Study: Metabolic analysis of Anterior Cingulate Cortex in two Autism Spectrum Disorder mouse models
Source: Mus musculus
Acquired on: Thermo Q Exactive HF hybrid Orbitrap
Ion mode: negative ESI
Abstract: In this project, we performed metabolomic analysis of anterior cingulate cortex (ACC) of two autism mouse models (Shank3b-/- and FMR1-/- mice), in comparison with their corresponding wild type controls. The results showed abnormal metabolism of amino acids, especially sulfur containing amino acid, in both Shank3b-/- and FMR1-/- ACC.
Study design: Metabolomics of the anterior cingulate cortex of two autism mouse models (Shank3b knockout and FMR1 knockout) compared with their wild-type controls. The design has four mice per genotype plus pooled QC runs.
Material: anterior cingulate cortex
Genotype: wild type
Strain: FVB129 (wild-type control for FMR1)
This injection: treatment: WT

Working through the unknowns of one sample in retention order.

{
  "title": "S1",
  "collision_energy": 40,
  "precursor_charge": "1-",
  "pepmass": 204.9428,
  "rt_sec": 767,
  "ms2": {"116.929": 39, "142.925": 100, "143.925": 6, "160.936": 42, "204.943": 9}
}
Likely inorganic or metal-containing ion.

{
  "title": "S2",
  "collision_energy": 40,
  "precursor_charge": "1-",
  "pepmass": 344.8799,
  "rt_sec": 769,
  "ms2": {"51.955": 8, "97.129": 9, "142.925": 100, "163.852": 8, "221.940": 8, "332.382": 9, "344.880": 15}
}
Likely inorganic or metal-containing ion.

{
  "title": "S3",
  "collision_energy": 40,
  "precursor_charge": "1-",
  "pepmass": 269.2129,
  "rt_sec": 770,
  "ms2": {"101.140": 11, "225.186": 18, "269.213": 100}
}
The ion is C16H29O3-. This scan alone may not settle the call. The spectrum may be mixed.
Assigned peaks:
- 269.213 C16H29O3- precursor
- 225.186 C14H25O2- (loss of C2H4O)

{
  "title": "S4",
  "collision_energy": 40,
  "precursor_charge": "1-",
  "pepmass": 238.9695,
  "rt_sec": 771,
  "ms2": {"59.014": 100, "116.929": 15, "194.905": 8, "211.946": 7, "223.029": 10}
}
Ranked ion formulas (unconfirmed): C9H4ClN2O2S- (score 0.58, explains 57%); C6H7O6S2- (score 0.11, explains 57%). The first would be C9H5ClN2O2S as [M-H]-. The spectrum may be mixed.

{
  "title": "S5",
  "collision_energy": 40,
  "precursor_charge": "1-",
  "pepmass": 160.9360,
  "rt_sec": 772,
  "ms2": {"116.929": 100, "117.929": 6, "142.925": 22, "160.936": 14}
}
Likely inorganic or metal-containing ion.

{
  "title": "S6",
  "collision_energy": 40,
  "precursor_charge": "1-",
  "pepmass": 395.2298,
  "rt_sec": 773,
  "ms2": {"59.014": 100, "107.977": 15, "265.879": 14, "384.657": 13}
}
Ion formula probably C18H35O9-. This scan alone may not settle the call.
Assigned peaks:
- 59.014 C2H3O2-

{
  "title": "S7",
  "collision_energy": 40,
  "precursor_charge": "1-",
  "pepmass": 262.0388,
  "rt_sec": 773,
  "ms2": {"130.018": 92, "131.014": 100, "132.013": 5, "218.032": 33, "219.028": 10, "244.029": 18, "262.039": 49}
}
Likely metal adduct ion.

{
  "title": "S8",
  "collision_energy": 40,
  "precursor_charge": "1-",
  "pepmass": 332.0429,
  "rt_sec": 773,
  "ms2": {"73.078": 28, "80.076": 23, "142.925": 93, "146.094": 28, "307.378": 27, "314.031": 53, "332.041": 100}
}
Unassigned.
